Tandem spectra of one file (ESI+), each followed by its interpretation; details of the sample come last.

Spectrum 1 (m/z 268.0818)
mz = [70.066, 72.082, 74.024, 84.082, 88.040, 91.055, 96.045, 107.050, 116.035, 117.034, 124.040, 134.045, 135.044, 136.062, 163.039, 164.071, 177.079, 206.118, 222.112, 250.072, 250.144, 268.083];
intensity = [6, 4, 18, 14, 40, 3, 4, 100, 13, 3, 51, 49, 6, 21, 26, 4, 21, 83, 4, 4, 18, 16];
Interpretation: Fragments with one fitting formula: 136.062 C5H6N5+, 124.040 C6H6NO2+, 116.035 C4H6NO3+, 107.050 C7H7O+, 88.040 C3H6NO2+. No formula scored well. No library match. Energy setting: 27.5.

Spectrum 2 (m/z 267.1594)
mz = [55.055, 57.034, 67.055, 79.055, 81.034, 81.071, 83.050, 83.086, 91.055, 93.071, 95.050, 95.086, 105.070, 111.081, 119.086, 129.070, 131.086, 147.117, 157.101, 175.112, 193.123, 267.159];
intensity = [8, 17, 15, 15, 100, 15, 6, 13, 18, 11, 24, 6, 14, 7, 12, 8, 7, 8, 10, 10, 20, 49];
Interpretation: Ion C15H23O4+, likely [M+H]+ of C15H22O4; structure open. Energy setting: 27.5.
Peaks: 55.055: C4H7+ | 57.034: C3H5O+ | 67.055: C5H7+ | 79.055: C6H7+ | 81.034: C5H5O+ | 81.071: C6H9+ | 83.050: C5H7O+ | 83.086: C6H11+ | 91.055: C7H7+ | 93.071: C7H9+ | 95.050: C6H7O+ | 95.086: C7H11+ | 105.070: C8H9+ | 111.081: C7H11O+ | 119.086: C9H11+ | 129.070: C10H9+ | 131.086: C10H11+ | 147.117: C11H15+ | 157.101: C12H13+ | 175.112: C12H15O+ | 193.123: C12H17O2+ | 267.159: C15H23O4+ (precursor)
Possible structures for C15H22O4 [M+H]+ (probability): O=C(CCCCCCCc1ccco1)OCC1CO1 (in silico) (14%) | none of these (86%)

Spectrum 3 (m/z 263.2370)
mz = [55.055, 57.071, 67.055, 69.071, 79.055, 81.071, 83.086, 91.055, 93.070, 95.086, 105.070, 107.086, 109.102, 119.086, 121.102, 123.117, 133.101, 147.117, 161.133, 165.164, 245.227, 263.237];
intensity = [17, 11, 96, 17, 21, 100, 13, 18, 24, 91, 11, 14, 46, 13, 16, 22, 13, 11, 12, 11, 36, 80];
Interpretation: Composition C18H31O+; not identified further. Class: Fatty Acyls. Energy setting: 27.5.
Peaks: 55.055: C4H7+ | 57.071: C4H9+ | 67.055: C5H7+ | 69.071: C5H9+ | 79.055: C6H7+ | 81.071: C6H9+ | 83.086: C6H11+ | 91.055: C7H7+ | 93.070: C7H9+ | 95.086: C7H11+ | 105.070: C8H9+ | 107.086: C8H11+ | 109.102: C8H13+ | 119.086: C9H11+ | 121.102: C9H13+ | 123.117: C9H15+ | 133.101: C10H13+ | 147.117: C11H15+ | 161.133: C12H17+ | 165.164: C12H21+ | 245.227: C18H29+ | 263.237: C18H31O+ (precursor)

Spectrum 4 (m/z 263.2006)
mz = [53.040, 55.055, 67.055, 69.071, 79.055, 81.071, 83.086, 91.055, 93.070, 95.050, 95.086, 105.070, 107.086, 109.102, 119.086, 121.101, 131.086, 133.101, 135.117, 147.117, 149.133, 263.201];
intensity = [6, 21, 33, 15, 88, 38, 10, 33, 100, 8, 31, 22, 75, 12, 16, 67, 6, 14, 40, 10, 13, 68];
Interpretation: A weak lead: FA 17:3;O, C17H28O3, [M+H-H2O]+. Energy setting: 27.5.
Peaks: 53.040: C4H5+ | 55.055: C4H7+ | 67.055: C5H7+ | 69.071: C5H9+ | 79.055: C6H7+ | 81.071: C6H9+ | 83.086: C6H11+ | 91.055: C7H7+ | 93.070: C7H9+ | 95.050: C6H7O+ | 95.086: C7H11+ | 105.070: C8H9+ | 107.086: C8H11+ | 109.102: C8H13+ | 119.086: C9H11+ | 121.101: C9H13+ | 131.086: C10H11+ | 133.101: C10H13+ | 135.117: C10H15+ | 147.117: C11H15+ | 149.133: C11H17+ | 263.201: C17H27O2+ (precursor)

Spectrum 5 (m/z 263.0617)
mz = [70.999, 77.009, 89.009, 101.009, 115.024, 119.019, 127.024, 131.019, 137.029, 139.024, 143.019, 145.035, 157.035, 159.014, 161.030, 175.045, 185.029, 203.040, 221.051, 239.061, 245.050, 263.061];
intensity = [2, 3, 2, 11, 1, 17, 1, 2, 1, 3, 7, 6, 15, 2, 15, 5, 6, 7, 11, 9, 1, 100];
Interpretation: Precursor loses C2H2O to 221.051, C2H4O2 to 203.040, C6H10O5 to 101.009. No formula scored well. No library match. Energy setting: 27.5.

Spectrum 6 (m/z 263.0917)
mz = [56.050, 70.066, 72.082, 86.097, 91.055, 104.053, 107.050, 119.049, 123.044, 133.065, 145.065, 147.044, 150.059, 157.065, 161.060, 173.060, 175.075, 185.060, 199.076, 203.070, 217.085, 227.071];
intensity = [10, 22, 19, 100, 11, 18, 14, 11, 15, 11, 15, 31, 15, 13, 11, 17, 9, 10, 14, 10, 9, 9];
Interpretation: Precursor loses CH2O2 + H2O to 199.076. Fragments with one fitting formula: 157.065 C11H9O+, 133.065 C9H9O+, 123.044 C7H7O2+, 107.050 C7H7O+, 86.097 C5H12N+. No formula scored well. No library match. Energy setting: 27.5.

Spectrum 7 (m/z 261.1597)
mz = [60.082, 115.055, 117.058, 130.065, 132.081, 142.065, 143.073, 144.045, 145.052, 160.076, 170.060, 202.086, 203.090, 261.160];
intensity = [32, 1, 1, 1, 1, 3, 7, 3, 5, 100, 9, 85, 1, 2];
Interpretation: Likely COC(=O)C(Cc1c[nH]c2ccccc12)[N+](C)(C)C (C15H21N2O2, [M]+). Class: Carboxylic acids and derivatives. Energy setting: 27.5.
Peaks: 60.082: C3H10N+ protonated trimethylamine | 160.076: C10H10NO+ | 202.086: C12H12NO2+ (*C(Cc1c[nH]c2ccccc12)C(=O)OC) | 261.160: C15H21N2O2+ (precursor)
Possible structures for C15H21N2O2 [M]+ (probability): COC(=O)C(Cc1c[nH]c2ccccc12)[N+](C)(C)C (72%) | none of these (28%)

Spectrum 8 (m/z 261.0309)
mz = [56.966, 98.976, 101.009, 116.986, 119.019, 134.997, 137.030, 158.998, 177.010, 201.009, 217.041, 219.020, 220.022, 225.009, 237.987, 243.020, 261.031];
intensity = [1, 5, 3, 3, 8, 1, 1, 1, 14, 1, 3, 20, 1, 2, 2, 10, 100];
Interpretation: Precursor loses H2O to 243.020, C2H2O to 219.020, CO2 to 217.041. Ranked ion formulas (unconfirmed): C7H14KN2O4S+, score 0.08. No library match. Energy setting: 27.5.

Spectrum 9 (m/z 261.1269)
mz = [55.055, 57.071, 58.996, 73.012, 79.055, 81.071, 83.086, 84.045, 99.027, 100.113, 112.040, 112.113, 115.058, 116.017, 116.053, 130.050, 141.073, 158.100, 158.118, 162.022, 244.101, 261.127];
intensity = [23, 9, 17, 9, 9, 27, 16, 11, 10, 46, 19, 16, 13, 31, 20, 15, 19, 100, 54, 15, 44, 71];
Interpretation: Tentatively 2-[(2-pentyl-1,3-thiazolidine-4-carbonyl)amino]acetic acid, CCCCCC1NC(C(=O)NCC(=O)O)CS1 or a related isomer (C11H20N2O3S, [M+H]+). Energy setting: 27.5.
Peaks: 55.055: C4H7+ | 57.071: C4H9+ | 58.996: C2H3S+ | 73.012: C3H5S+ | 79.055: C6H7+ | 81.071: C6H9+ | 83.086: C6H11+ | 84.045: C4H6NO+ | 99.027: C5H7S+ | 100.113: C6H14N+ | 112.040: C5H6NO2+ | 112.113: C7H14N+ | 115.058: C6H11S+ | 116.017: C4H6NOS+ | 116.053: C5H10NS+ | 130.050: C5H8NO3+ | 141.073: C8H13S+ | 158.100: C8H16NS+ | 158.118: C8H16NO2+ | 162.022: C5H8NO3S+ | 244.101: C11H18NO3S+ | 261.127: C11H21N2O3S+ (precursor)
Possible structures for C11H20N2O3S [M+H]+ (probability): 2-[(2-pentyl-1,3-thiazolidine-4-carbonyl)amino]acetic acid, CCCCCC1NC(C(=O)NCC(=O)O)CS1 (65%) | none of these (35%)

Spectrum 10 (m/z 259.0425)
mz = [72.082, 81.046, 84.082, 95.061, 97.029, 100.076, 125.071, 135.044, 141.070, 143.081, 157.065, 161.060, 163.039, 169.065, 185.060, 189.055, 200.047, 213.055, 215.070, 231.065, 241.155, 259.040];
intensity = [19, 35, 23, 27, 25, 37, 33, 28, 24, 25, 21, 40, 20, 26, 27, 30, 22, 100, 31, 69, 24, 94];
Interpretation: Fragments with one fitting formula: 97.029 C5H5O2+, 95.061 C5H7N2+. No formula scored well. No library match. Energy setting: 27.5.

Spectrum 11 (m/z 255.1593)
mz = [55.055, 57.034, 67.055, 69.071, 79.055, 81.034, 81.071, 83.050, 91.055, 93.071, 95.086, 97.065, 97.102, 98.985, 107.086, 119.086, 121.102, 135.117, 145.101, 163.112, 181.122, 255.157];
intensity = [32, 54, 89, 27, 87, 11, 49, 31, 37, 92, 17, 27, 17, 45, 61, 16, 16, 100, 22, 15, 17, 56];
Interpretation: Fragments with one fitting formula: 163.112 C11H15O+, 135.117 C10H15+, 121.102 C9H13+, 119.086 C9H11+, 107.086 C8H11+, 97.102 C7H13+, 97.065 C6H9O+, 95.086 C7H11+, 93.071 C7H9+, 91.055 C7H7+. No formula scored well. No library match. Energy setting: 27.5.

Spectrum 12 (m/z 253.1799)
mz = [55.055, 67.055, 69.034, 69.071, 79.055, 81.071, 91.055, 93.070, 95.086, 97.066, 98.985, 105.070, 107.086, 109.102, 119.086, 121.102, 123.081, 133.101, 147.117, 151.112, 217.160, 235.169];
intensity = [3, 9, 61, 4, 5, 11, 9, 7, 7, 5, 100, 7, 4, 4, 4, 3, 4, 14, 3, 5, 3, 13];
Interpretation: Composition C15H25O3+; not identified further. Some main peaks are unassigned, so the spectrum may be mixed. Energy setting: 27.5.

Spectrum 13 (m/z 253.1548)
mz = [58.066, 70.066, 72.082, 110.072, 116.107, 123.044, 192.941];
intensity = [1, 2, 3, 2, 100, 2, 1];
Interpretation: Best ion formula, uncertain: C13H21N2O3+. Energy setting: 27.5.
Peaks: 116.107: C6H14NO+

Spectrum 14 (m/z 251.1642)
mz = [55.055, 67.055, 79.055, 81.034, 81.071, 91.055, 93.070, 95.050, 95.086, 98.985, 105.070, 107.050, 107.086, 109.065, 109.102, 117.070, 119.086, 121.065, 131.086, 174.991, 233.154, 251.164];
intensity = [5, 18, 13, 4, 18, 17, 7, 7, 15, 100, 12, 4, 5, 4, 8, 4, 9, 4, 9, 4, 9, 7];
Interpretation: Composition C15H23O3+; not identified further. Some main peaks are unassigned, so the spectrum may be mixed. Energy setting: 27.5.

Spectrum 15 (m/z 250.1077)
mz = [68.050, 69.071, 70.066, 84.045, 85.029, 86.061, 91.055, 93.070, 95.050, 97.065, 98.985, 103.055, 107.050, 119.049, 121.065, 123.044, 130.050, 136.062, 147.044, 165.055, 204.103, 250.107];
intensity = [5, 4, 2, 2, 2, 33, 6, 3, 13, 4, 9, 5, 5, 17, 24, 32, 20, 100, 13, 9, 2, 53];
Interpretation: Precursor loses C5H7NO3 to 121.065. Fragments with one fitting formula: 136.062 C5H6N5+, 130.050 C5H8NO3+, 123.044 C7H7O2+, 121.065 C8H9O+, 107.050 C7H7O+, 95.050 C6H7O+, 91.055 C7H7+, 86.061 C4H8NO+. No formula scored well. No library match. Energy setting: 27.5.

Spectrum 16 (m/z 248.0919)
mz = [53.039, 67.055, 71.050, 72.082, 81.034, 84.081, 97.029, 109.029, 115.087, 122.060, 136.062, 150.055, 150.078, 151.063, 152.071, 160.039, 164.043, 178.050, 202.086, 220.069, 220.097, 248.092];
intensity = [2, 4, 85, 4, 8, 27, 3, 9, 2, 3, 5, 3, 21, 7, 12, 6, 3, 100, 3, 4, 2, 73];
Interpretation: Fragments with one fitting formula: 152.071 C8H10NO2+, 109.029 C6H5O2+, 84.081 C5H10N+, 81.034 C5H5O+. No formula scored well. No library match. Energy setting: 27.5.

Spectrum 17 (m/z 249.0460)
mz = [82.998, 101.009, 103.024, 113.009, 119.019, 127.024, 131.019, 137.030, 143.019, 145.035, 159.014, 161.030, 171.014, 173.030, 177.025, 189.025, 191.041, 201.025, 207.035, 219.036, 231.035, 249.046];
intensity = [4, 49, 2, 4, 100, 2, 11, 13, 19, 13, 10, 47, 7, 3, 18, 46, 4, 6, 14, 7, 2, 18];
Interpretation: Precursor loses C2H2O to 207.035, C2H4O2 to 189.025. No formula scored well. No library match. Energy setting: 27.5.

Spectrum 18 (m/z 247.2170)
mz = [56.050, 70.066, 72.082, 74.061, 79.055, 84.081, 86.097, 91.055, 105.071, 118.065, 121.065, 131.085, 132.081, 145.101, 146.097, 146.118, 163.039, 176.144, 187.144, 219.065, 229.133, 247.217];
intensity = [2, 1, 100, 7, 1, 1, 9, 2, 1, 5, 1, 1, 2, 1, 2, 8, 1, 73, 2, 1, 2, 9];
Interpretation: Ion C16H27N2+, likely [M+H]+ of C16H26N2; structure open. Energy setting: 27.5.
Peaks: 72.082: C4H10N+ | 86.097: C5H12N+ | 118.065: C8H8N+ | 176.144: C12H18N+ | 247.217: C16H27N2+ (precursor)

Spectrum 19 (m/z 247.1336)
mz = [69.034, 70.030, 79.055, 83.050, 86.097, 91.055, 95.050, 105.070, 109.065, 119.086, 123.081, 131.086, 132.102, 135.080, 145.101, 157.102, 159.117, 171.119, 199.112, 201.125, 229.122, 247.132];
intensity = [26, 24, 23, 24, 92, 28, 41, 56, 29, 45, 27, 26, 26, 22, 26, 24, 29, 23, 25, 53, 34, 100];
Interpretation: Fragments with one fitting formula: 159.117 C12H15+, 157.102 C12H13+, 145.101 C11H13+, 135.080 C9H11O+, 131.086 C10H11+, 123.081 C8H11O+, 119.086 C9H11+, 109.065 C7H9O+, 105.070 C8H9+, 95.050 C6H7O+, 91.055 C7H7+, 83.050 C5H7O+. No formula scored well. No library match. Energy setting: 27.5.

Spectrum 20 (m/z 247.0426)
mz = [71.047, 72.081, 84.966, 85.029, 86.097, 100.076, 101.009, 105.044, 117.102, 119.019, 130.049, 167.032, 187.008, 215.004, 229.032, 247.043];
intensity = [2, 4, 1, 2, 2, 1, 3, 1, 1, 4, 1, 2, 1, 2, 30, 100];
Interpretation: Best ion formula, uncertain: C7H12NaO8+. This spectrum alone may not be enough to confirm it. Energy setting: 27.5.
Peaks: 85.029: C4H5O2+ | 167.032: C6H8NaO4+ | 229.032: C7H10NaO7+ | 247.043: C7H12NaO8+ (precursor)
Possible structures for C7H12O8 [M+Na]+ (probability): 2,3-dihydroxy-3-(3,4,5-trihydroxyoxolan-2-yl)propanoic acid, O=C(O)C(O)C(O)C1OC(O)C(O)C1O (7%) | O=C(O)OCC1OC(O)C(O)C(O)C1O (3%) | none of these (90%)

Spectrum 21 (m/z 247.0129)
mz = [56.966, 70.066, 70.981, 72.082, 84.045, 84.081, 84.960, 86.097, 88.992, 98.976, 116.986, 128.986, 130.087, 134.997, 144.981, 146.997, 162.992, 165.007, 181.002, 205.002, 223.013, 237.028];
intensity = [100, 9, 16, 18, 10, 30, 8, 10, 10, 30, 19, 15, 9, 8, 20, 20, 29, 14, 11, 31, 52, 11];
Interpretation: Probably not a sample metabolite as such: calcium adduct ion, CaC7H11O7+. Energy setting: 27.5.

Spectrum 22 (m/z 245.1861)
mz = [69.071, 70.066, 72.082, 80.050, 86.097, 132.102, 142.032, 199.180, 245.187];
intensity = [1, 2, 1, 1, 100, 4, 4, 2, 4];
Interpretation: Tentatively H-Leu-Ile-OH, CCC(C)C(NC(=O)C(N)CC(C)C)C(=O)O or a related isomer (C12H24N2O3, [M+H]+). Class: Carboxylic acids and derivatives. Energy setting: 27.5.
Peaks: 86.097: C5H12N+ | 132.102: C6H14NO2+ | 245.187: C12H25N2O3+ (precursor)
Possible structures for C12H24N2O3 [M+H]+ (probability): Isoleucylisoleucine, CCC(C)C(N)C(=O)NC(C(=O)O)C(C)CC (6%) | Leucylleucine, CC(C)CC(N)C(=O)NC(CC(C)C)C(=O)O (5%) | H-Leu-Ile-OH, CCC(C)C(NC(=O)C(N)CC(C)C)C(=O)O (5%) | H-Ile-Leu-OH, CCC(C)C(N)C(=O)NC(CC(C)C)C(=O)O (4%) | none of these (80%)

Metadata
Source given for the study: Pterocarpus macrocarpus
MS platform: Q Exactive
Study: Reference metabolome of Pterocarpus macrocarpus, several tissues, redundant spectra removed
